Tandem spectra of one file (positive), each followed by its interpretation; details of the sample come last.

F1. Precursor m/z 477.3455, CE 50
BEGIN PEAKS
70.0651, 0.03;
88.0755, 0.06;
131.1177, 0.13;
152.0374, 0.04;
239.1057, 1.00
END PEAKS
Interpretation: Small ions: 131.1177 C6H15N2O+, 88.0755 C4H10NO+. Candidate ion formulas, none certain: C31H45N2O2+, score 0.12. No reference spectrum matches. tR 586 s.

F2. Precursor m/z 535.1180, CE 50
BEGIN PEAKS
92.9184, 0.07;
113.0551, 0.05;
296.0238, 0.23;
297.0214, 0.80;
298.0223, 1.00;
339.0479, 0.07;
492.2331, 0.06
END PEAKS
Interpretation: Formula: undetermined. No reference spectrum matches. tR 587 s.

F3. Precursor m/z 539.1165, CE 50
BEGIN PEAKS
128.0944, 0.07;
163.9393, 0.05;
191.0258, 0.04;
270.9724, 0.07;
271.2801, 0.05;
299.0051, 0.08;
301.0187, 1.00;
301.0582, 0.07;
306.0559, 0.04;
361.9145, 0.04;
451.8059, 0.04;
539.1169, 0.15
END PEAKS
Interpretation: Candidate ion formulas, none certain: C23H24KN4O9+, score 0.10. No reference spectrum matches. tR 588 s.

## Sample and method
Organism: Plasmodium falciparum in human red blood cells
MS platform: Thermo Orbitrap Exploris 240
Sample: material: red blood cells; health: infected; strain: PfD7-GFP; time: 8 h; dose: 41 µM; chromatography: HILIC; Atlantis Premier BEH Z-HILIC (100 x 2.1mm, 1.7um)
Project: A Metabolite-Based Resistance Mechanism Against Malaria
